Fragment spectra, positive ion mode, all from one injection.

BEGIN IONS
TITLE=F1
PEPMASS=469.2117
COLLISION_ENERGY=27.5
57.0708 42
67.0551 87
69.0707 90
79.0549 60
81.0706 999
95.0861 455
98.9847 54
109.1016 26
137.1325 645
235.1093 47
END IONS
Small ions: 137.1325 C10H17+, 95.0861 C7H11+, 81.0706 C6H9+, 79.0549 C6H7+. Candidate ion formulas, none certain: C20H39O8P2+ (score 0.34, explains 76%); C25H35NaO5P+ (score 0.12, explains 76%).

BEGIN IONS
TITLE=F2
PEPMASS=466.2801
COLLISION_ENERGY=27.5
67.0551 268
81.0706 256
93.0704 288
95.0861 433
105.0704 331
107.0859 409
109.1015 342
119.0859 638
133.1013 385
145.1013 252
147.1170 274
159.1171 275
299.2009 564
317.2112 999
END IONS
Ion C25H40NO7+, likely [M+NH4]+ of C25H36O7; structure open.
Peak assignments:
- 67.0551: C5H7+
- 81.0706: C6H9+
- 93.0704: C7H9+
- 95.0861: C7H11+
- 105.0704: C8H9+
- 107.0859: C8H11+
- 109.1015: C8H13+
- 119.0859: C9H11+
- 133.1013: C10H13+
- 145.1013: C11H13+
- 147.1170: C11H15+
- 159.1171: C12H15+
- 299.2009: C20H27O2+
- 317.2112: C20H29O3+

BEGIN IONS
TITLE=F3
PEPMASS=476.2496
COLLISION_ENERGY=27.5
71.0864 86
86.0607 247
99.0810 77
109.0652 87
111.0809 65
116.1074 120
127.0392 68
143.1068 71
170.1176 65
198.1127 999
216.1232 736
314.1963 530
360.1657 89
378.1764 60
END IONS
Tentative composition C22H38NO10+.
Peak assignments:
- 71.0864: C5H11+
- 86.0607: C4H8NO+
- 99.0810: C6H11O+
- 109.0652: C7H9O+
- 111.0809: C7H11O+
- 116.1074: C6H14NO+
- 127.0392: C6H7O3+
- 143.1068: C8H15O2+
- 170.1176: C9H16NO2+
- 198.1127: C10H16NO3+
- 216.1232: C10H18NO4+
- 314.1963: C16H28NO5+
- 360.1657: C16H26NO8+
- 378.1764: C16H28NO9+ (loss of C6H10O)

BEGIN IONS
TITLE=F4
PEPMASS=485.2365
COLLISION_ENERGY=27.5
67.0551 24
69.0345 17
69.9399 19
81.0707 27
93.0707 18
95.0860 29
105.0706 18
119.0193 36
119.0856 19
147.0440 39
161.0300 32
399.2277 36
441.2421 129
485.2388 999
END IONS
Small ions: 119.0856 C9H11+, 105.0706 C8H9+, 95.0860 C7H11+, 93.0707 C7H9+, 81.0707 C6H9+.

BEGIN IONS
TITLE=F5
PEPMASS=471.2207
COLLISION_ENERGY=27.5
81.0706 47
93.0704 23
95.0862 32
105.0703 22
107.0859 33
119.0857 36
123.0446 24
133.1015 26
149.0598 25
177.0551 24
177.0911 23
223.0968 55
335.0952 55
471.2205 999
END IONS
Small ions: 133.1015 C10H13+, 123.0446 C7H7O2+, 119.0857 C9H11+, 107.0859 C8H11+, 105.0703 C8H9+, 95.0862 C7H11+, 93.0704 C7H9+, 81.0706 C6H9+. Candidate ion formulas, none certain: C21H36NaO10+ (score 0.28, explains 91%); C27H35O5S+ (score 0.25, explains 91%).

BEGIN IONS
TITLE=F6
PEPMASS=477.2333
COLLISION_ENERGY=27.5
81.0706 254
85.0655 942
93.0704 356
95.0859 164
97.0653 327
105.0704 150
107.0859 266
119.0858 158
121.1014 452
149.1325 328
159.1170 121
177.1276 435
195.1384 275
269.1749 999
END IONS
Tentative composition C22H37O11+.
Peak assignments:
- 81.0706: C6H9+
- 85.0655: C5H9O+
- 93.0704: C7H9+
- 95.0859: C7H11+
- 97.0653: C6H9O+
- 105.0704: C8H9+
- 107.0859: C8H11+
- 119.0858: C9H11+
- 121.1014: C9H13+
- 149.1325: C11H17+
- 159.1170: C12H15+
- 177.1276: C12H17O+
- 195.1384: C12H19O2+
- 269.1749: C15H25O4+

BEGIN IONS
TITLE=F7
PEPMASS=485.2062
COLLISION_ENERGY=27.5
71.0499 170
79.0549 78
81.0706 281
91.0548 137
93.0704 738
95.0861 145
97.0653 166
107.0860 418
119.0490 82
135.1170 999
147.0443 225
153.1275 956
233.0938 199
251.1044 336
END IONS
Small ions: 153.1275 C10H17O+, 135.1170 C10H15+, 107.0860 C8H11+, 97.0653 C6H9O+, 95.0861 C7H11+, 93.0704 C7H9+, 91.0548 C7H7+, 81.0706 C6H9+, 79.0549 C6H7+.

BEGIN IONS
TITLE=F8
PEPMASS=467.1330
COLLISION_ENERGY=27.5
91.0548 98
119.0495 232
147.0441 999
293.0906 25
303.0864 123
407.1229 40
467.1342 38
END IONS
Tentative composition C25H23O9+.
Peak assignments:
- 91.0548: C7H7+
- 119.0495: C8H7O+
- 147.0441: C9H7O2+
- 303.0864: C16H15O6+
- 467.1342: C25H23O9+ (precursor)

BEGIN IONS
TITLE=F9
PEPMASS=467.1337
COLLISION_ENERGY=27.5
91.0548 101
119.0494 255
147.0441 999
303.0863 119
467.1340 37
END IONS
Tentative composition C25H23O9+.
Peak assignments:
- 91.0548: C7H7+
- 119.0494: C8H7O+
- 147.0441: C9H7O2+
- 303.0863: C16H15O6+
- 467.1340: C25H23O9+ (precursor)

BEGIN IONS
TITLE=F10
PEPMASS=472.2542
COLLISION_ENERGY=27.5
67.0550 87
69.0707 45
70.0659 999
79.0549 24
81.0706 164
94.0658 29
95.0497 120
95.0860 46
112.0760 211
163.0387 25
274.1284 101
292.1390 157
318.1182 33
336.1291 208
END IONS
Candidate ion formulas, none certain: C23H38NO9+ (score 0.78, explains 88%). Assuming C23H38NO9+: main product ions: 336.1291 C13H22NO9+, 292.1390 C12H22NO7+, 274.1284 C12H20NO6+, 95.0860 C7H11+, 95.0497 C6H7O+, 81.0706 C6H9+, 69.0707 C5H9+, 67.0550 C5H7+.

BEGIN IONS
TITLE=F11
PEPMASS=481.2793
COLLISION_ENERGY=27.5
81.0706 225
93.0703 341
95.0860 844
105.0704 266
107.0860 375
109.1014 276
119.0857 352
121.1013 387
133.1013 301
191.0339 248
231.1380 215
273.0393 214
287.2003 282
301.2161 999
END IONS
Losses from the precursor: C6H12O6 to 301.2161. Candidate ion formulas, none certain: C26H41O8+ (score 0.79, explains 88%). The first would be C26H40O8 as [M+H]+. Assuming C26H41O8+: fragments: 301.2161 C20H29O2+, 287.2003 C19H27O2+, 231.1380 C15H19O2+, 191.0339 C10H7O4+, 133.1013 C10H13+, 121.1013 C9H13+, 119.0857 C9H11+, 109.1014 C8H13+, 107.0860 C8H11+, 105.0704 C8H9+, 95.0860 C7H11+, 93.0703 C7H9+, 81.0706 C6H9+.

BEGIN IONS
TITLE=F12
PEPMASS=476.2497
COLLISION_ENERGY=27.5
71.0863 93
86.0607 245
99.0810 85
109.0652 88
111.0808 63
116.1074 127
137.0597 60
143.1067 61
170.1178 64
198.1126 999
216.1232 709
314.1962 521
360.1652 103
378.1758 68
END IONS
Tentative composition C22H38NO10+.
Peak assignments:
- 71.0863: C5H11+
- 86.0607: C4H8NO+
- 99.0810: C6H11O+
- 109.0652: C7H9O+
- 111.0808: C7H11O+
- 116.1074: C6H14NO+
- 137.0597: C8H9O2+
- 143.1067: C8H15O2+
- 170.1178: C9H16NO2+
- 198.1126: C10H16NO3+
- 216.1232: C10H18NO4+
- 314.1962: C16H28NO5+
- 360.1652: C16H26NO8+
- 378.1758: C16H28NO9+ (loss of C6H10O)

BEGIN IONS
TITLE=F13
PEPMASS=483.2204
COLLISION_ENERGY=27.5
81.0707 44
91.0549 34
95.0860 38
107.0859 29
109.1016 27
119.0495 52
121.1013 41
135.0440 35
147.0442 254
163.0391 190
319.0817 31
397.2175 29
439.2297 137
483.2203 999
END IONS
Small ions: 121.1013 C9H13+, 109.1016 C8H13+, 107.0859 C8H11+, 95.0860 C7H11+, 91.0549 C7H7+, 81.0707 C6H9+. Candidate ion formulas, none certain: C28H35O5S+ (score 0.35, explains 93%).

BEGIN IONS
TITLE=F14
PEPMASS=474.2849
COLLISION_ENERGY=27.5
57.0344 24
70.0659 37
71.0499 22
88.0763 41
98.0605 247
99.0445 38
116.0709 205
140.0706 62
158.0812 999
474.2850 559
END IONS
Tentative composition C27H40NO6+.
Peak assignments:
- 88.0763: C4H10NO+
- 98.0605: C5H8NO+
- 116.0709: C5H10NO2+
- 140.0706: C7H10NO2+
- 158.0812: C7H12NO3+
- 474.2850: C27H40NO6+ (precursor)

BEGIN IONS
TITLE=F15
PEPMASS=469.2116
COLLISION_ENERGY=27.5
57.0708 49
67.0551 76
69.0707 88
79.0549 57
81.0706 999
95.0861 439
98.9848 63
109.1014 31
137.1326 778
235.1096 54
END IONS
Small ions: 137.1326 C10H17+, 95.0861 C7H11+, 81.0706 C6H9+, 79.0549 C6H7+. Candidate ion formulas, none certain: C20H39O8P2+ (score 0.31, explains 80%); C25H35NaO5P+ (score 0.11, explains 80%).

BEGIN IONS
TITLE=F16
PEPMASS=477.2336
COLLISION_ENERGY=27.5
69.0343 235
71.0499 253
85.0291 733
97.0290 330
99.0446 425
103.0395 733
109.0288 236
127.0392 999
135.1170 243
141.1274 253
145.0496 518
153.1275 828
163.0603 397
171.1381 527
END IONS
Ion C22H37O11+, likely [M+H]+ of C22H36O11; structure open.
Peak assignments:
- 69.0343: C4H5O+
- 71.0499: C4H7O+
- 85.0291: C4H5O2+
- 97.0290: C5H5O2+
- 99.0446: C5H7O2+
- 103.0395: C4H7O3+
- 109.0288: C6H5O2+
- 127.0392: C6H7O3+
- 135.1170: C10H15+
- 141.1274: C9H17O+
- 145.0496: C6H9O4+
- 153.1275: C10H17O+
- 163.0603: C6H11O5+
- 171.1381: C10H19O2+

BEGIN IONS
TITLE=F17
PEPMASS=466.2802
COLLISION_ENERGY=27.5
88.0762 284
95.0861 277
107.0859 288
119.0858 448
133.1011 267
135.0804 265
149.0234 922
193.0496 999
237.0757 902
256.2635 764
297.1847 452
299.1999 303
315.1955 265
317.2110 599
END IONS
Tentative composition C25H40NO7+.
Peak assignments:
- 88.0762: C4H10NO+
- 95.0861: C7H11+
- 107.0859: C8H11+
- 119.0858: C9H11+
- 133.1011: C10H13+
- 135.0804: C9H11O+
- 149.0234: C8H5O3+
- 193.0496: C10H9O4+
- 237.0757: C12H13O5+
- 256.2635: C16H34NO+
- 315.1955: C20H27O3+
- 317.2110: C20H29O3+

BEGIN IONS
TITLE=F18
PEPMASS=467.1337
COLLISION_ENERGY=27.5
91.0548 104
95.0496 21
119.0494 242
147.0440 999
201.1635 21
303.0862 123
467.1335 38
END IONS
Tentative composition C25H23O9+.
Peak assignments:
- 91.0548: C7H7+
- 119.0494: C8H7O+
- 147.0440: C9H7O2+
- 303.0862: C16H15O6+
- 467.1335: C25H23O9+ (precursor)

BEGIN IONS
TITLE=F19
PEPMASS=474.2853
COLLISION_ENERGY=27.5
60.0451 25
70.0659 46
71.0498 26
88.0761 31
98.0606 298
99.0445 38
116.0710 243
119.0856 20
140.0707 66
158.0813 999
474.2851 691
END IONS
Tentative composition C27H40NO6+.
Peak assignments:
- 70.0659: C4H8N+
- 98.0606: C5H8NO+
- 116.0710: C5H10NO2+
- 140.0707: C7H10NO2+
- 158.0813: C7H12NO3+
- 474.2851: C27H40NO6+ (precursor)

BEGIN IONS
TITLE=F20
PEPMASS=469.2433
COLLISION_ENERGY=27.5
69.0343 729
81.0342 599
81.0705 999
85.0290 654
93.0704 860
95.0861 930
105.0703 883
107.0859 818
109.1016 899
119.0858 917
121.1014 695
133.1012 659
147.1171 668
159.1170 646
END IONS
Ion C24H37O9+, likely [M+H]+ of C24H36O9; structure open.
Peak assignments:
- 69.0343: C4H5O+
- 81.0342: C5H5O+
- 81.0705: C6H9+
- 85.0290: C4H5O2+
- 93.0704: C7H9+
- 95.0861: C7H11+
- 105.0703: C8H9+
- 107.0859: C8H11+
- 109.1016: C8H13+
- 119.0858: C9H11+
- 121.1014: C9H13+
- 133.1012: C10H13+
- 147.1171: C11H15+
- 159.1170: C12H15+

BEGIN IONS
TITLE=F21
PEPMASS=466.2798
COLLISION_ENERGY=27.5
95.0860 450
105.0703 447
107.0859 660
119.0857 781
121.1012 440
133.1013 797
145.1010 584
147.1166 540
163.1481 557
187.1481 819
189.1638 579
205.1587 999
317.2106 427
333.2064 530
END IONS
Ion C25H40NO7+, likely [M+NH4]+ of C25H36O7; structure open.
Peak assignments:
- 95.0860: C7H11+
- 105.0703: C8H9+
- 107.0859: C8H11+
- 119.0857: C9H11+
- 121.1012: C9H13+
- 133.1013: C10H13+
- 145.1010: C11H13+
- 147.1166: C11H15+
- 163.1481: C12H19+
- 187.1481: C14H19+
- 189.1638: C14H21+
- 205.1587: C14H21O+
- 333.2064: C20H29O4+

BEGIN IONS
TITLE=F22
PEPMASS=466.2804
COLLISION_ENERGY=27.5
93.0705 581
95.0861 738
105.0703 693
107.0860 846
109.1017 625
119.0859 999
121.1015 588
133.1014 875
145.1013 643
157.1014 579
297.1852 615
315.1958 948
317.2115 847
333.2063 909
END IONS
Ion C25H40NO7+, likely [M+NH4]+ of C25H36O7; structure open.
Peak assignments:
- 93.0705: C7H9+
- 95.0861: C7H11+
- 105.0703: C8H9+
- 107.0860: C8H11+
- 109.1017: C8H13+
- 119.0859: C9H11+
- 121.1015: C9H13+
- 133.1014: C10H13+
- 145.1013: C11H13+
- 157.1014: C12H13+
- 315.1958: C20H27O3+
- 317.2115: C20H29O3+
- 333.2063: C20H29O4+

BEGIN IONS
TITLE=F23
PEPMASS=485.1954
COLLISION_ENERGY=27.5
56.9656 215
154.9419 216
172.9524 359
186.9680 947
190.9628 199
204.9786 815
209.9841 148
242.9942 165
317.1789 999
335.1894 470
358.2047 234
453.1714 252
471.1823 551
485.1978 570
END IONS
Losses from the precursor: CH4O to 453.1714.

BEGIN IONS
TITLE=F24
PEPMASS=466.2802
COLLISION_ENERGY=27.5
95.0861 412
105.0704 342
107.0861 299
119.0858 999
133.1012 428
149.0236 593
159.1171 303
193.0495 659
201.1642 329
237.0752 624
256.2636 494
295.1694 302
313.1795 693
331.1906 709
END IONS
Tentative composition C25H40NO7+.
Peak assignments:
- 95.0861: C7H11+
- 105.0704: C8H9+
- 107.0861: C8H11+
- 119.0858: C9H11+
- 133.1012: C10H13+
- 149.0236: C8H5O3+
- 159.1171: C12H15+
- 193.0495: C10H9O4+
- 201.1642: C15H21+
- 256.2636: C16H34NO+
- 331.1906: C20H27O4+

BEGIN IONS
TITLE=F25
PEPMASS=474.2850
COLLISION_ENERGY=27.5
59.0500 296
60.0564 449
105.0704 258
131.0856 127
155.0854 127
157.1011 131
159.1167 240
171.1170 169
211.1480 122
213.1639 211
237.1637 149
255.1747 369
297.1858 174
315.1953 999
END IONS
Tentative composition C27H40NO6+.
Peak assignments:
- 59.0500: C3H7O+
- 105.0704: C8H9+
- 131.0856: C10H11+
- 155.0854: C12H11+
- 157.1011: C12H13+
- 159.1167: C12H15+
- 171.1170: C13H15+
- 211.1480: C16H19+
- 213.1639: C16H21+
- 237.1637: C18H21+
- 255.1747: C18H23O+
- 297.1858: C20H25O2+
- 315.1953: C20H27O3+

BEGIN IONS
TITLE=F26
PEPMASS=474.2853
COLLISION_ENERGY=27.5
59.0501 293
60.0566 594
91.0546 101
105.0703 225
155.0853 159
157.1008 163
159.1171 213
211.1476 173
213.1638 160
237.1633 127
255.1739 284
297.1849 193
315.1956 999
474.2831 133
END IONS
Tentative composition C27H40NO6+.
Peak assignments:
- 59.0501: C3H7O+
- 91.0546: C7H7+
- 105.0703: C8H9+
- 155.0853: C12H11+
- 157.1008: C12H13+
- 159.1171: C12H15+
- 213.1638: C16H21+
- 297.1849: C20H25O2+
- 315.1956: C20H27O3+
- 474.2831: C27H40NO6+ (precursor)

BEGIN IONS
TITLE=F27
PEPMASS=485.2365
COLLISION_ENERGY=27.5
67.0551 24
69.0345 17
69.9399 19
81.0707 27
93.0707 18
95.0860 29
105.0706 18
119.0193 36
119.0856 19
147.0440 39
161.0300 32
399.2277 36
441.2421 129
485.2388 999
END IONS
Small ions: 119.0856 C9H11+, 105.0706 C8H9+, 95.0860 C7H11+, 93.0707 C7H9+, 81.0707 C6H9+.

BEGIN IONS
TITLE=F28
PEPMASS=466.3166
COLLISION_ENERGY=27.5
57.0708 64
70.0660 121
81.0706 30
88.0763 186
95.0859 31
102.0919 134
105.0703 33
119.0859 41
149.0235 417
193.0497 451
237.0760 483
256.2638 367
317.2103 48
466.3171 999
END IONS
Candidate ion formulas, none certain: C26H44NO6+ (score 0.83, explains 77%). Assuming C26H44NO6+: fragment formulas: 256.2638 C16H34NO+, 237.0760 C12H13O5+, 193.0497 C10H9O4+, 149.0235 C8H5O3+, 119.0859 C9H11+, 105.0703 C8H9+, 102.0919 C5H12NO+, 95.0859 C7H11+, 88.0763 C4H10NO+, 81.0706 C6H9+, 70.0660 C4H8N+, 57.0708 C4H9+.

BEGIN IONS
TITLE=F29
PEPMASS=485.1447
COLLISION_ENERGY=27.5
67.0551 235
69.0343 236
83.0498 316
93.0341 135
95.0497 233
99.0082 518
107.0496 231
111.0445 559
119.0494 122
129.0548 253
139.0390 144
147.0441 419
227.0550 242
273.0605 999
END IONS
Tentative composition C25H25O10+.
Peak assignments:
- 67.0551: C5H7+
- 69.0343: C4H5O+
- 83.0498: C5H7O+
- 93.0341: C6H5O+
- 95.0497: C6H7O+
- 99.0082: C4H3O3+
- 107.0496: C7H7O+
- 111.0445: C6H7O2+
- 119.0494: C8H7O+
- 129.0548: C6H9O3+
- 139.0390: C7H7O3+
- 147.0441: C9H7O2+
- 227.0550: C10H11O6+
- 273.0605: C11H13O8+

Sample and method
Source given for the study: Solidago canadensis
Mass spectrometer: Q Exactive
Project: Reference metabolome of Solidago canadensis, several tissues, redundant spectra removed
